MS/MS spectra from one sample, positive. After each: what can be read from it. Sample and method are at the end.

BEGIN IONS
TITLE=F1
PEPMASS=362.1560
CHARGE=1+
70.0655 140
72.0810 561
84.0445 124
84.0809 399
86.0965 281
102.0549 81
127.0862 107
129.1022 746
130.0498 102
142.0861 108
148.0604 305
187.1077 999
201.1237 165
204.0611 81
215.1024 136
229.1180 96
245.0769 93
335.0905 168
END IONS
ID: [M+H]+ of C14H23N3O8; a weak lead is Asp-Val-Glu, CC(C)C(NC(=O)C(N)CC(=O)O)C(=O)NC(CCC(=O)O)C(=O)O or something close to it. Retention 60 s.
Assigned peaks: 245.0769 = C9H13N2O6+; 229.1180 = C10H17N2O4+; 215.1024 = C9H15N2O4+; 204.0611 = C6H10N3O5+; 201.1237 = C9H17N2O3+; 187.1077 = C8H15N2O3+; 148.0604 = C5H10NO4+; 142.0861 = C7H12NO2+; 130.0498 = C5H8NO3+; 129.1022 = C6H13N2O+; 127.0862 = C6H11N2O+; 102.0549 = C4H8NO2+; 86.0965 = C5H12N+; 84.0809 = C5H10N+; 84.0445 = C4H6NO+; 72.0810 = C4H10N+; 70.0655 = C4H8N+
Candidates for C14H23N3O8 [M+H]+, with the chance of each: Val-Asp-Glu, CC(C)C(N)C(=O)NC(CC(=O)O)C(=O)NC(CCC(=O)O)C(=O)O (0.16); Asp-Val-Glu, CC(C)C(NC(=O)C(N)CC(=O)O)C(=O)NC(CCC(=O)O)C(=O)O (0.09); Val-Glu-Asp, CC(C)C(N)C(=O)NC(CCC(=O)O)C(=O)NC(CC(=O)O)C(=O)O (0.05); CC(C)C(NC(=O)CC(N)C(=O)O)C(=O)NC(CCC(=O)O)C(=O)O (in silico) (0.03); none of these (0.67)

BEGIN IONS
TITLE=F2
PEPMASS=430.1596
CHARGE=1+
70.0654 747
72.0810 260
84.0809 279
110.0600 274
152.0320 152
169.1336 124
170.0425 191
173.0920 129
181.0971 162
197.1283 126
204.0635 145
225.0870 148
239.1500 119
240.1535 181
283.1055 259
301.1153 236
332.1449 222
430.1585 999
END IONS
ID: [M+Na]+ of C19H25N3O7; a weak lead is Tyr-Pro-Glu, NC(Cc1ccc(O)cc1)C(=O)N1CCCC1C(=O)NC(CCC(=O)O)C(=O)O or something close to it. This ion alone may not settle the call. Retention 61 s.
Assigned peaks: 430.1585 = C19H25N3NaO7+ precursor; 332.1449 = C13H22N3O7+ (loss of C6H3Na); 301.1153 = C14H18N2NaO4+; 283.1055 = C14H16N2NaO3+; 225.0870 = C10H13N2O4+; 204.0635 = C9H11NNaO3+; 197.1283 = C10H17N2O2+; 181.0971 = C9H13N2O2+; 173.0920 = C7H13N2O3+; 170.0425 = C5H9NNaO4+; 169.1336 = C9H17N2O+; 152.0320 = C5H7NNaO3+; 110.0600 = C6H8NO+; 84.0809 = C5H10N+; 72.0810 = C4H10N+; 70.0654 = C4H8N+

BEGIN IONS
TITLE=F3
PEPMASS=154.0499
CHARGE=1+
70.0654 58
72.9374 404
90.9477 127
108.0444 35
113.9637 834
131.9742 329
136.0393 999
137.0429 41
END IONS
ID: Tentatively 5-Aminosalicylic acid, Nc1ccc(O)c(C(=O)O)c1 (C7H7NO3, [M+H]+). Some main peaks are unassigned, so the spectrum may be mixed. Retention 70 s.

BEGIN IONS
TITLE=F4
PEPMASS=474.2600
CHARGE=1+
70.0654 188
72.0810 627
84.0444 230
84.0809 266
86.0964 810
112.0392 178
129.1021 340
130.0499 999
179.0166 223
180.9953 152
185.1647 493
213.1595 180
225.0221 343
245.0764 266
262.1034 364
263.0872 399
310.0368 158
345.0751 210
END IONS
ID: Small ions: 130.0499 C5H8NO3+, 129.1021 C6H13N2O+, 112.0392 C5H6NO2+, 86.0964 C5H12N+, 84.0809 C5H10N+, 84.0444 C4H6NO+, 72.0810 C4H10N+, 70.0654 C4H8N+. Possible markers: 86.0964 (leucine or isoleucine immonium), 84.0809 (lysine or pipecolate immonium), 84.0444 (glutamate or glutamine fragment). Candidate ion formulas, none certain: C25H36N3O6+, score 0.16. Retention 75 s.

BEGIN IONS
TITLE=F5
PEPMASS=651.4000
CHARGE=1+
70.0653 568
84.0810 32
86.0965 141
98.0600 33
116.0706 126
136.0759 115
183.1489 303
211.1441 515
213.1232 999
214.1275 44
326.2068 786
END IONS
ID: Small ions: 136.0759 C8H10NO+, 116.0706 C5H10NO2+, 86.0965 C5H12N+, 70.0653 C4H8N+. Possible markers: 70.0653 (proline immonium). Retention 79 s.

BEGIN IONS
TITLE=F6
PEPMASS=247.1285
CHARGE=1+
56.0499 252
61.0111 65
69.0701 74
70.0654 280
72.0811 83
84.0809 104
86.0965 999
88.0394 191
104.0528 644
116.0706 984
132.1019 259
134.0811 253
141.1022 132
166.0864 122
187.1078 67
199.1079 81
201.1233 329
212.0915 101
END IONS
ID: [M+H]+ of C10H18N2O5; a weak lead is Asp-Ile, CCC(C)C(NC(=O)C(N)CC(=O)O)C(=O)O or something close to it. Likely class: Carboxylic acids and derivatives. Retention 80 s.
Assigned peaks: 212.0915 = C10H14NO4+ (loss of H2O + NH3); 201.1233 = C9H17N2O3+ (loss of CH2O2); 199.1079 = C9H15N2O3+ (loss of CH4O2); 187.1078 = C8H15N2O3+ (loss of C2H4O2); 166.0864 = C9H12NO2+ (loss of CH7NO3); 141.1022 = C7H13N2O+; 134.0811 = C5H12NO3+; 132.1019 = C6H14NO2+; 116.0706 = C5H10NO2+; 88.0394 = C3H6NO2+; 86.0965 = C5H12N+; 84.0809 = C5H10N+; 72.0811 = C4H10N+; 70.0654 = C4H8N+; 69.0701 = C5H9+; 56.0499 = C3H6N+
Candidates for C10H18N2O5 [M+H]+, with the chance of each: Asp-Ile, CCC(C)C(NC(=O)C(N)CC(=O)O)C(=O)O (0.62); aspartylleucine, CC(C)CC(NC(=O)C(N)CC(=O)O)C(=O)O (0.11); none of these (0.27)

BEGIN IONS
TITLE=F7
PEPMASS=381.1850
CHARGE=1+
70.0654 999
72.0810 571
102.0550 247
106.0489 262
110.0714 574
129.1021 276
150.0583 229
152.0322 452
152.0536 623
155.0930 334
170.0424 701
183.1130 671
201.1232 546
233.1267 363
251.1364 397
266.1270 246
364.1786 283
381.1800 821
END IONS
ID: Small ions: 155.0930 C6H11N4O+, 129.1021 C6H13N2O+, 110.0714 C5H8N3+, 102.0550 C4H8NO2+, 72.0810 C4H10N+, 70.0654 C4H8N+. Possible markers: 110.0714 (histidine immonium), 70.0654 (proline immonium). Retention 83 s.

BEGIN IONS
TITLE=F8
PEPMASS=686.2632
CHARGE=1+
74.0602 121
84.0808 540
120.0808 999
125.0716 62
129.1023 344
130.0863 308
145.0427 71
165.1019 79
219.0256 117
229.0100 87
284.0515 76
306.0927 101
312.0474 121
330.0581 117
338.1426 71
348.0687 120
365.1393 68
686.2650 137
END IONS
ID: Small ions: 130.0863 C6H12NO2+, 129.1023 C6H13N2O+, 125.0716 C6H9N2O+, 120.0808 C8H10N+, 84.0808 C5H10N+, 74.0602 C3H8NO+. Possible markers: 120.0808 (phenylalanine immonium), 84.0808 (lysine or pipecolate immonium). Candidate ion formulas, none certain: C26H44N3O18+, score 0.09. Retention 92 s.

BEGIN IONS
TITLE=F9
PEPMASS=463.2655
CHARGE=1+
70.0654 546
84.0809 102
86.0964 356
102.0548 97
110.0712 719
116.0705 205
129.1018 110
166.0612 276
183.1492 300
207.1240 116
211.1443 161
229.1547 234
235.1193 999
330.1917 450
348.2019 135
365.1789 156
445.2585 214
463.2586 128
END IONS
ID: Best ion formula, uncertain: C22H35N6O5+. Likely class: Polypeptides. Retention 95 s.
Assigned peaks: 348.2019 = C17H26N5O3+; 330.1917 = C17H24N5O2+; 235.1193 = C11H15N4O2+; 229.1547 = C11H21N2O3+; 211.1443 = C11H19N2O2+; 207.1240 = C10H15N4O+; 183.1492 = C10H19N2O+; 166.0612 = C7H8N3O2+; 129.1018 = C6H13N2O+; 116.0705 = C5H10NO2+; 110.0712 = C5H8N3+; 102.0548 = C4H8NO2+; 86.0964 = C5H12N+; 84.0809 = C5H10N+; 70.0654 = C4H8N+

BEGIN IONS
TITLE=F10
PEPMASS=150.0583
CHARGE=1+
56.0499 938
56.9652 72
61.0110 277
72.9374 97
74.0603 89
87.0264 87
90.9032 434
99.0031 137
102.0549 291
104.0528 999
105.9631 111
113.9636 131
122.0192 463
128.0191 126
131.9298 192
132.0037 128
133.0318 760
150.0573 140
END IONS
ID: [M+H]+ of C5H11NO2S; a weak lead is Methionine, CSCCC(N)C(=O)O or something close to it. Likely class: Carboxylic acids and derivatives. Retention 97 s.
Assigned peaks: 150.0573 = C5H12NO2S+ precursor; 133.0318 = C5H9O2S+ (loss of NH3); 104.0528 = C4H10NS+ (loss of CH2O2); 102.0549 = C4H8NO2+ (loss of CH4S); 87.0264 = C4H7S+ (loss of CH5NO2); 74.0603 = C3H8NO+ (loss of C2H4OS); 61.0110 = C2H5S+ (loss of C3H7NO2); 56.0499 = C3H6N+ (loss of C2H6O2S)
Candidates for C5H11NO2S [M+H]+, with the chance of each: Methionine, CSCCC(N)C(=O)O (0.45); none of these (0.55)

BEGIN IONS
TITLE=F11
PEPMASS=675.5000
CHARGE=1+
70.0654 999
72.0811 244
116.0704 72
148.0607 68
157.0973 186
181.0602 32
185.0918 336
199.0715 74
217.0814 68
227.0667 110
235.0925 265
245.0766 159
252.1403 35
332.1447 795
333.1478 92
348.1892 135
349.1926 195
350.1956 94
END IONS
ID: Small ions: 157.0973 C7H13N2O2+, 116.0704 C5H10NO2+, 72.0811 C4H10N+, 70.0654 C4H8N+. Possible markers: 70.0654 (proline immonium). Retention 98 s.

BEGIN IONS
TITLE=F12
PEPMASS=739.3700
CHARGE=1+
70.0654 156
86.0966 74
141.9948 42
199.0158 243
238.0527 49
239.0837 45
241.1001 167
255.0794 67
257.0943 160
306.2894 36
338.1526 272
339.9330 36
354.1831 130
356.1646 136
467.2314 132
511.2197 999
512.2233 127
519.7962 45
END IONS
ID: Small ions: 86.0966 C5H12N+, 70.0654 C4H8N+. Possible markers: 70.0654 (proline immonium). Retention 99 s.

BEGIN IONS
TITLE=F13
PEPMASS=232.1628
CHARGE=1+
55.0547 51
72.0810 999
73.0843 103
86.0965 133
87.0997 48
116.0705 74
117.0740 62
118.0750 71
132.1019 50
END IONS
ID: Not annotated. Retention 99 s.

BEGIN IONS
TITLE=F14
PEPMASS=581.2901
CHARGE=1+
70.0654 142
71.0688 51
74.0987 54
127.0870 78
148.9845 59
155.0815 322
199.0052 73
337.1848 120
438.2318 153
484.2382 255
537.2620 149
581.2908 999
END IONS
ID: Small ions: 155.0815 C7H11N2O2+, 127.0870 C6H11N2O+, 70.0654 C4H8N+. Possible markers: 70.0654 (proline immonium). Candidate ion formulas, none certain: C24H42N6NaO9+, score 0.10. Retention 99 s.

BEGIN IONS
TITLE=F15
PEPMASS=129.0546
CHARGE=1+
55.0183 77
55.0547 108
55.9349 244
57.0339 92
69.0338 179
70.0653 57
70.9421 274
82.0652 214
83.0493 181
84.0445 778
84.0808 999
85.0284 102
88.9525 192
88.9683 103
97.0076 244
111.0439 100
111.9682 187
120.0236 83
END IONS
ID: Neutral losses: H2O to 111.0439, CH2O2 to 83.0493, C2H4O2 to 69.0338, C2H2O3 to 55.0547. Small ions: 111.0439 C6H7O2+, 85.0284 C4H5O2+, 84.0445 C4H6NO+, 83.0493 C5H7O+, 69.0338 C4H5O+, 57.0339 C3H5O+, 55.0547 C4H7+, 55.0183 C3H3O+. Possible markers: 84.0445 (glutamate or glutamine fragment). Retention 101 s.

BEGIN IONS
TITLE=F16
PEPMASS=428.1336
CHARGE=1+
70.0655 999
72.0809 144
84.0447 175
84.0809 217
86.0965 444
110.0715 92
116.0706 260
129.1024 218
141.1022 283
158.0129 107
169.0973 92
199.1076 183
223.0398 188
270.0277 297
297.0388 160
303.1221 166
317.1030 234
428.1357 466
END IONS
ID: Small ions: 169.0973 C8H13N2O2+, 141.1022 C7H13N2O+, 129.1024 C6H13N2O+, 116.0706 C5H10NO2+, 86.0965 C5H12N+, 84.0809 C5H10N+, 84.0447 C4H6NO+, 72.0809 C4H10N+, 70.0655 C4H8N+. Possible markers: 86.0965 (leucine or isoleucine immonium), 84.0809 (lysine or pipecolate immonium), 84.0447 (glutamate or glutamine fragment). Retention 103 s.

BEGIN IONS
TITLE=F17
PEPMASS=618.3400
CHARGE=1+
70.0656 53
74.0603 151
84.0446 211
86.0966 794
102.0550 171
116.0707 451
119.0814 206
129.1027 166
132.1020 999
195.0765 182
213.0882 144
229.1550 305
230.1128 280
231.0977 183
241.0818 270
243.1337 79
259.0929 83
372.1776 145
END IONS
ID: Small ions: 132.1020 C6H14NO2+, 129.1027 C6H13N2O+, 119.0814 C4H11N2O2+, 116.0707 C5H10NO2+, 102.0550 C4H8NO2+, 86.0966 C5H12N+, 84.0446 C4H6NO+, 74.0603 C3H8NO+, 70.0656 C4H8N+. Possible markers: 86.0966 (leucine or isoleucine immonium), 84.0446 (glutamate or glutamine fragment). Retention 105 s.

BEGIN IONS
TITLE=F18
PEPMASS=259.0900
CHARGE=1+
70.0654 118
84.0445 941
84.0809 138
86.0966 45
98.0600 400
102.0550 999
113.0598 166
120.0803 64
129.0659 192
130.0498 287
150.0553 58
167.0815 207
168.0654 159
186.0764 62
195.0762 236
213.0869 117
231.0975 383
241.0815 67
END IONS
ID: Candidate ion formulas, none certain: C8H16N2NaO6+, score 0.57. Top candidate: [M+Na]+ of C8H16N2O6. If C8H16N2NaO6+: peaks explained: 186.0764 C8H12NO4+, 168.0654 C8H10NO3+, 167.0815 C8H11N2O2+, 130.0498 C5H8NO3+, 129.0659 C5H9N2O2+, 120.0803 C8H10N+, 113.0598 C6H9O2+, 102.0550 C4H8NO2+, 98.0600 C5H8NO+, 86.0966 C5H12N+, 84.0809 C5H10N+, 84.0445 C4H6NO+, 70.0654 C4H8N+. Retention 106 s.

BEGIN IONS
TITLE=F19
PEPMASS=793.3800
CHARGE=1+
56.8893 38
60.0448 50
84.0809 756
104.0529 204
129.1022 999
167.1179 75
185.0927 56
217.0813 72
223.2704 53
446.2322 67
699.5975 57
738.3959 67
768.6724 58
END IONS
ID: Small ions: 167.1179 C9H15N2O+, 129.1022 C6H13N2O+, 84.0809 C5H10N+. Possible markers: 84.0809 (lysine or pipecolate immonium). Retention 111 s.

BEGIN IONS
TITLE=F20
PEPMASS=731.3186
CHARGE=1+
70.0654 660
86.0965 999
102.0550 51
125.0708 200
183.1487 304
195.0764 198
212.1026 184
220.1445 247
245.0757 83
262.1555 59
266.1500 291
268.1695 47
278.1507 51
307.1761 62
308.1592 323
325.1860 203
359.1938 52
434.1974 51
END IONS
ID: Small ions: 125.0708 C6H9N2O+, 102.0550 C4H8NO2+, 86.0965 C5H12N+, 70.0654 C4H8N+. Possible markers: 86.0965 (leucine or isoleucine immonium), 70.0654 (proline immonium). Candidate ion formulas, none certain: C28H51N4O18+, score 0.23. Retention 115 s.

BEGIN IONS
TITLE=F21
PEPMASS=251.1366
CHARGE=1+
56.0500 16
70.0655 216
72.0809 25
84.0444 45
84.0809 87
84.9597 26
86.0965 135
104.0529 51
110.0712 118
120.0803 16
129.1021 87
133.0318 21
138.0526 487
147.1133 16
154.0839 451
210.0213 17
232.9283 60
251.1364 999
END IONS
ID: Best ion formula, uncertain: C11H20N2NaO3+. Likely class: Carboxylic acids and derivatives. Retention 120 s.
Assigned peaks: 251.1364 = C11H20N2NaO3+ precursor; 154.0839 = C6H13NNaO2+ (loss of C5H7NO); 138.0526 = C5H9NNaO2+; 129.1021 = C6H13N2O+; 86.0965 = C5H12N+; 84.0809 = C5H10N+; 84.0444 = C4H6NO+; 72.0809 = C4H10N+; 70.0655 = C4H8N+

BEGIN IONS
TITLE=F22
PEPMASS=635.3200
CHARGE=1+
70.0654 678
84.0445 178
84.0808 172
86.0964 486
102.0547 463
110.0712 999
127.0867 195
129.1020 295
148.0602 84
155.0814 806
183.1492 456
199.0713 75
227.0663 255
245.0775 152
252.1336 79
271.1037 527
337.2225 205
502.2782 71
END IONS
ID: Small ions: 155.0814 C7H11N2O2+, 127.0867 C6H11N2O+, 110.0712 C5H8N3+, 102.0547 C4H8NO2+, 86.0964 C5H12N+, 84.0808 C5H10N+, 84.0445 C4H6NO+, 70.0654 C4H8N+. Possible markers: 110.0712 (histidine immonium), 86.0964 (leucine or isoleucine immonium), 84.0808 (lysine or pipecolate immonium). Retention 122 s.

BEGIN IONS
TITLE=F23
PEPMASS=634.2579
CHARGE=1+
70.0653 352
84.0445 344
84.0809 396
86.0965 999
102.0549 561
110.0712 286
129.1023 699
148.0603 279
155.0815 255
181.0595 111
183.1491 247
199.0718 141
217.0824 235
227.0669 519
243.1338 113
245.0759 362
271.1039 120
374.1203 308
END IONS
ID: Ion C25H40N5O14+, likely [M+H]+ of C25H39N5O14; structure open. Retention 125 s.
Assigned peaks: 374.1203 = C14H20N3O9+; 271.1039 = C10H15N4O5+; 245.0759 = C9H13N2O6+; 243.1338 = C11H19N2O4+; 227.0669 = C9H11N2O5+; 217.0824 = C8H13N2O5+; 199.0718 = C8H11N2O4+; 183.1491 = C10H19N2O+; 181.0595 = C6H7N5O2+•; 155.0815 = C7H11N2O2+; 148.0603 = C5H10NO4+; 129.1023 = C6H13N2O+; 110.0712 = C5H8N3+; 102.0549 = C4H8NO2+; 86.0965 = C5H12N+; 84.0809 = C5H10N+; 84.0445 = C4H6NO+; 70.0653 = C4H8N+
Candidates for C25H39N5O14 [M+H]+, with the chance of each: CC(C)CC(NC(=O)C(CCC(=O)O)NC(=O)C(CC(=O)O)NC(=O)C(N)CCC(=O)O)C(=O)NC(CCC(=O)O)C(=O)O (in silico) (0.12); CC(C)CC(NC(=O)C(CCC(=O)O)NC(=O)C(CCC(=O)O)NC(=O)C(CCC(=O)O)NC(=O)C(N)CC(=O)O)C(=O)O (0.04); none of these (0.84)

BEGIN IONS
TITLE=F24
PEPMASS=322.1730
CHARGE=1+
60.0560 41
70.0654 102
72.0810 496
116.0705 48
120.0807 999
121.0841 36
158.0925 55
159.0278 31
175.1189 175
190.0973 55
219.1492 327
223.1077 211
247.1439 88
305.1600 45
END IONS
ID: Best ion formula, uncertain: C14H25N3NaO4+. This ion alone may not settle the call. Retention 135 s.
Assigned peaks: 247.1439 = C14H19N2O2+ (loss of H6NNaO2); 223.1077 = C11H15N2O3+ (loss of C3H10NNaO); 219.1492 = C13H19N2O+; 158.0925 = C6H12N3O2+; 120.0807 = C8H10N+; 116.0705 = C5H10NO2+; 72.0810 = C4H10N+; 70.0654 = C4H8N+

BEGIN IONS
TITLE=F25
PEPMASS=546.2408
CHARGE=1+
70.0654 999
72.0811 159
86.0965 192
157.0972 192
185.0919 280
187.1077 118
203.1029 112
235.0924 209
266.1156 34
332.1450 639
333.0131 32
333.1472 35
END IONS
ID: Best ion formula, uncertain: C22H36N5O11+. This spectrum alone may not be enough to confirm it. Retention 138 s.
Assigned peaks: 332.1450 = C13H22N3O7+; 235.0924 = C8H15N2O6+; 203.1029 = C8H15N2O4+; 187.1077 = C8H15N2O3+; 185.0919 = C8H13N2O3+; 157.0972 = C7H13N2O2+; 86.0965 = C5H12N+; 72.0811 = C4H10N+; 70.0654 = C4H8N+
Candidates for C22H35N5O11 [M+H]+, with the chance of each: CC(C)C(NC(=O)C(N)CC(=O)O)C(=O)N1CCCC1C(=O)NC(CO)C(=O)NC(CCC(=O)O)C(=O)O (in silico) (0.14); none of these (0.86)

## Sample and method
Source given for the study: food fermentation metagenome
Mass spectrometer: Q Exactive
Preparation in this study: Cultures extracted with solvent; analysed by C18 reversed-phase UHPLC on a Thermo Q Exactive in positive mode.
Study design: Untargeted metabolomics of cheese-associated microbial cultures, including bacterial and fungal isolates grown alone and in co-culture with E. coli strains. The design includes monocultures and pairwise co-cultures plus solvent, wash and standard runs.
Method: C18 RP-UHPLC positive, Q Exactive
Data set: cheese cultures - Jan 2018
